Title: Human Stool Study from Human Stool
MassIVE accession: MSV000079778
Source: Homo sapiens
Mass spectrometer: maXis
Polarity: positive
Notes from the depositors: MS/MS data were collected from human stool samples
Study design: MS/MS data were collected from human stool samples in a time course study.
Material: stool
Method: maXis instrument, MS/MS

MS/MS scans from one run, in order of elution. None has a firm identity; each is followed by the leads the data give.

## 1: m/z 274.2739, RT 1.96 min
274.2740	100	C16H36NO2+ (precursor)
256.2632	17	C16H34NO+ (loss of H2O)
106.0875	12	C4H12NO2+ (loss of C12H24)
230.2467	5	C14H32NO+ (loss of C2H4O)
212.2355	5	C14H30N+ (loss of C2H6O2)
102.0937	4
170.9547	3
195.7855	3
187.1713	2	C11H23O2+ (loss of C5H13N)
194.9548	2
100.9658	2
139.1124	2	C9H15O+ (loss of C7H21NO)
225.2454	2
194.9742	2
209.0443	2
115.9611	2
234.2506	2
155.0433	2
Result: Best ion formula, uncertain: C16H36NO2+. Confidence 0.85.
Candidates, with the chance of each: Palmitic acid, CCCCCCCCCCCCCCCC(=O)O as [M+NH4]+ 0.24 | Lauryldiethanolamine, CCCCCCCCCCCCN(CCO)CCO as [M+H]+ 0.08 | not listed 0.68

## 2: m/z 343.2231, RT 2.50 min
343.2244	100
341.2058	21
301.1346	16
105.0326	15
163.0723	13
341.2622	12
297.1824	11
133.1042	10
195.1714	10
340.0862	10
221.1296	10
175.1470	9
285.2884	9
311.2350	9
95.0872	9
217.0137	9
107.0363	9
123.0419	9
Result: Best ion formula, uncertain: C20H32NaO3+. This ion alone may not settle the call.

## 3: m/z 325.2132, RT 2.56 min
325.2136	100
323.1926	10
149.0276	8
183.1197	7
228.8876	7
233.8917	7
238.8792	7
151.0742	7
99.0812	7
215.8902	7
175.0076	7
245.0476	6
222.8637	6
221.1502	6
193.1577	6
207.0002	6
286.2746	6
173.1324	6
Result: The ion is C20H30NaO2+. This ion alone may not settle the call.

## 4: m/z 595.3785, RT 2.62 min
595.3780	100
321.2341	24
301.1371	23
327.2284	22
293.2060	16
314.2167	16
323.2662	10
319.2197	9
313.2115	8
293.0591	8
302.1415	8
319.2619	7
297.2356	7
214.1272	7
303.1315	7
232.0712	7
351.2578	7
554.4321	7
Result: The ion is C31H56NaO9+. This ion alone may not settle the call.

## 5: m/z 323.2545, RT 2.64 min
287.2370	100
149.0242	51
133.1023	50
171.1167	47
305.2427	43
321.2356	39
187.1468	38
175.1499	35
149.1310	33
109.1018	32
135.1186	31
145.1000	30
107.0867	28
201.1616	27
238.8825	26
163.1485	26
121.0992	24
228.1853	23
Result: Best ion formula, uncertain: C20H35O3+. A better scan would help confirm this.

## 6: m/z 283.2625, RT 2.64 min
121.1006	100	C9H13+ (loss of C9H22O2)
135.1172	92	C10H15+ (loss of C8H20O2)
149.1335	79	C11H17+ (loss of C7H18O2)
107.0867	51	C8H11+ (loss of C10H24O2)
163.1483	47
247.2419	44	C18H31+ (loss of 2 H2O)
93.0711	42	C7H9+ (loss of C11H26O2)
109.1034	40
139.1118	38	C9H15O+ (loss of C9H20O)
191.1763	33
177.1656	32
205.1964	31	C15H25+ (loss of C3H10O2)
95.0869	28	C7H11+ (loss of C11H24O2)
111.0820	28	C7H11O+ (loss of C11H24O)
153.1258	27	C10H17O+ (loss of C8H18O)
164.1486	20
125.0988	20
115.9655	19
Result: Likely formula C18H34O2 ([M+H]+, ion C18H35O2+). Confidence 0.88.

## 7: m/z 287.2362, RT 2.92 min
287.2366	100	C20H31O+ (precursor)
285.2208	60
161.0969	30	C11H13O+ (loss of C9H18)
133.1020	28	C10H13+ (loss of C10H18O)
157.1012	17	C12H13+ (loss of C8H18O)
269.2264	16	C20H29+ (loss of H2O)
159.1182	15	C12H15+ (loss of C8H16O)
131.0857	15	C10H11+ (loss of C10H20O)
105.0697	13	C8H9+ (loss of C12H22O)
147.1181	13	C11H15+ (loss of C9H16O)
124.0897	13
212.8750	13
135.0815	13	C9H11O+ (loss of C11H20)
175.1476	12	C13H19+ (loss of C7H12O)
201.1655	12	C15H21+ (loss of C5H10O)
143.0871	12	C11H11+ (loss of C9H20O)
161.1334	12	C12H17+ (loss of C8H14O)
185.1313	11	C14H17+ (loss of C6H14O)
Result: The ion is C20H31O+. Confidence 1.00.

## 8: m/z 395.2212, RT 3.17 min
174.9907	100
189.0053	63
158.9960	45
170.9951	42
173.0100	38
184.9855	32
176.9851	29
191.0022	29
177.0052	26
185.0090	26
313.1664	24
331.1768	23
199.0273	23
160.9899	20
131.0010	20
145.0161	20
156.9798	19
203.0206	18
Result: Likely metal adduct ion. A better scan would help confirm this. Confidence 0.66.

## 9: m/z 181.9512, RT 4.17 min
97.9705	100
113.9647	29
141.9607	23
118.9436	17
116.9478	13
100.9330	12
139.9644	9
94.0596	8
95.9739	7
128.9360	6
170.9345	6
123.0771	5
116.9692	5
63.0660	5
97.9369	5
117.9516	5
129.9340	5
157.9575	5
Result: Likely inorganic or metal-containing ion. Confidence 0.80.

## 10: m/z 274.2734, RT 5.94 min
274.2730	100	C16H36NO2+ (precursor)
256.2627	21	C16H34NO+ (loss of H2O)
230.2478	8	C14H32NO+ (loss of C2H4O)
106.0883	7
102.0921	6	C5H12NO+ (loss of C11H24O)
112.1297	3
167.9461	2
188.9541	2
235.0484	2
212.2375	2	C14H30N+ (loss of C2H6O2)
229.9414	2
137.0606	2
257.3237	2
181.1026	2
173.1299	2
88.0833	2
160.0103	2
225.0367	2
Result: Best ion formula, uncertain: C16H36NO2+. Confidence 0.87.
Candidates, with the chance of each: Palmitic acid, CCCCCCCCCCCCCCCC(=O)O as [M+NH4]+ 0.21 | Lauryldiethanolamine, CCCCCCCCCCCCN(CCO)CCO as [M+H]+ 0.04 | not listed 0.75

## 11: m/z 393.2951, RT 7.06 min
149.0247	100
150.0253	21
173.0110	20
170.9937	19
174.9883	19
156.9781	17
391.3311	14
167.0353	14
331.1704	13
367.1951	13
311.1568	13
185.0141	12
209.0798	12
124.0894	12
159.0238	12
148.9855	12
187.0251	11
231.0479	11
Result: Best ion formula, uncertain: C22H42NaO4+. A better scan would help confirm this. Some main peaks are unassigned, so the spectrum may be mixed.

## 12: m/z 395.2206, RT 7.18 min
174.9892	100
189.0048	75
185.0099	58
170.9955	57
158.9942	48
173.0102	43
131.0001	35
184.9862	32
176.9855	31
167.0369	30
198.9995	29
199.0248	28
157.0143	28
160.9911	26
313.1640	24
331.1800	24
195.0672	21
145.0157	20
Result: Likely metal adduct ion. A better scan would help confirm this. Confidence 0.61.

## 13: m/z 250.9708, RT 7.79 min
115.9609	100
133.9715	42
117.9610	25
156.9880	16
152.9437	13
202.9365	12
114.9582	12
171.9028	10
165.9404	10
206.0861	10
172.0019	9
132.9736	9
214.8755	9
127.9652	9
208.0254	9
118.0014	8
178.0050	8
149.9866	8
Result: Tentative formulas, best first: C7H8ClN2O2S2+ 0.20. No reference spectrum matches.

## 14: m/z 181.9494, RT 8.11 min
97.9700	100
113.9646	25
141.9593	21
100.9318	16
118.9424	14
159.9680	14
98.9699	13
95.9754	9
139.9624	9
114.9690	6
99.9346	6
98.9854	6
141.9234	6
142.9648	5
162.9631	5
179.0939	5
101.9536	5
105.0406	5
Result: Likely inorganic or metal-containing ion. Confidence 0.80.

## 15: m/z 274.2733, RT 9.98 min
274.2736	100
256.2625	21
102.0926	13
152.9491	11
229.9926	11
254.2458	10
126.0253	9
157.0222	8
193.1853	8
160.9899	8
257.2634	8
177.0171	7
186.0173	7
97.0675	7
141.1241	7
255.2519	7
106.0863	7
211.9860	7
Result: Best ion formula, uncertain: C16H36NO2+.

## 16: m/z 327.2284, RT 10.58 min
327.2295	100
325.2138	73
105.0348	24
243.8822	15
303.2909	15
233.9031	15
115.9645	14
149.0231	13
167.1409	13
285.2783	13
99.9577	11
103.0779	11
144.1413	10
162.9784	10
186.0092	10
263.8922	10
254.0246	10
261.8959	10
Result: Best ion formula, uncertain: C20H32NaO2+. This ion alone may not settle the call.

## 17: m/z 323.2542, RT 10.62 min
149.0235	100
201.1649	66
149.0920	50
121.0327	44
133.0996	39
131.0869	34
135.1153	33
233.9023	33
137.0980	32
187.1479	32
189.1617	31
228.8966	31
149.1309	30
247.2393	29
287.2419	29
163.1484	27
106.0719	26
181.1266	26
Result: No confident formula. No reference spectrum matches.

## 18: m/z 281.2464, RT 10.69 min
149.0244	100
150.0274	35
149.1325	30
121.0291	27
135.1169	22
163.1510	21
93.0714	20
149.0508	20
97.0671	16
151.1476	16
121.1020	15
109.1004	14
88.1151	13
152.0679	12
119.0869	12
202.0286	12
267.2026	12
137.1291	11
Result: Best ion formula, uncertain: C18H33O2+. Some main peaks are unassigned, so the spectrum may be mixed.

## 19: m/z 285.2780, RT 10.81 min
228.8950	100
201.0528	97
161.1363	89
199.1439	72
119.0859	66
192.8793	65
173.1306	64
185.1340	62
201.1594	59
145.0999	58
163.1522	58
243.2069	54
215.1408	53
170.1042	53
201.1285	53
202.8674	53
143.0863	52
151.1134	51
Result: Best ion formula, uncertain: C18H37O2+. A better scan would help confirm this. Some main peaks are unassigned, so the spectrum may be mixed.

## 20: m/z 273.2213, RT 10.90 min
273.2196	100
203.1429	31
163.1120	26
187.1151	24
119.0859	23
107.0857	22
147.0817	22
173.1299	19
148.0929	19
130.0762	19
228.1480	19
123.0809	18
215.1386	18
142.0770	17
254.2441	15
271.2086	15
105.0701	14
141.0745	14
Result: Best ion formula, uncertain: C19H29O+.

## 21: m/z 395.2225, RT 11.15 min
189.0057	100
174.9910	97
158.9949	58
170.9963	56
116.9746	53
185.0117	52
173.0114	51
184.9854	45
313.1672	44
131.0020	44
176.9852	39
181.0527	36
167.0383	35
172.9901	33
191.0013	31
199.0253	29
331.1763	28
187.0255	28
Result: Likely metal adduct ion. A better scan would help confirm this. Confidence 0.55.

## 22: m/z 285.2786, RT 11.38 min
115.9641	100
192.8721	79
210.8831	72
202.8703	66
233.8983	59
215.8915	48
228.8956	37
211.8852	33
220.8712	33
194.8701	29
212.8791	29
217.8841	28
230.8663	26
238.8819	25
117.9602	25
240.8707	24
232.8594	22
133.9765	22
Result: Likely inorganic or metal-containing ion. A better scan would help confirm this. Confidence 0.66.

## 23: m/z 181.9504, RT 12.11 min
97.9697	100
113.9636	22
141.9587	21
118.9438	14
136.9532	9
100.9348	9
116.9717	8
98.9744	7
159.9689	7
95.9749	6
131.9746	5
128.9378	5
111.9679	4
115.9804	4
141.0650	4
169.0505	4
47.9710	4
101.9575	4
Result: Likely inorganic or metal-containing ion. Confidence 0.80.

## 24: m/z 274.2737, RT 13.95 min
274.2740	100	C16H36NO2+ (precursor)
256.2622	26	C16H34NO+ (loss of H2O)
106.0871	11	C4H12NO2+ (loss of C12H24)
102.0929	7	C5H12NO+ (loss of C11H24O)
230.2424	4
257.2682	4
170.9597	3
229.9956	3
229.1253	3
168.9239	2
245.1690	2
174.9129	2
156.9250	2
213.0640	2
256.0403	2
257.2248	2
189.0169	2
228.0343	2
Result: Best ion formula, uncertain: C16H36NO2+. Confidence 0.87.
Candidates, with the chance of each: Palmitic acid, CCCCCCCCCCCCCCCC(=O)O as [M+NH4]+ 0.22 | Lauryldiethanolamine, CCCCCCCCCCCCN(CCO)CCO as [M+H]+ 0.03 | not listed 0.75

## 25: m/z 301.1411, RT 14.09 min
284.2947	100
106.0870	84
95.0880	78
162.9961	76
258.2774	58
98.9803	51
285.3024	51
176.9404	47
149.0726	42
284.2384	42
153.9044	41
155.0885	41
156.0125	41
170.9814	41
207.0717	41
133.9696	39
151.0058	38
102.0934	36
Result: Best ion formula, uncertain: C16H22NaO4+. The call may need more than this one scan. Some main peaks are unassigned, so the spectrum may be mixed.
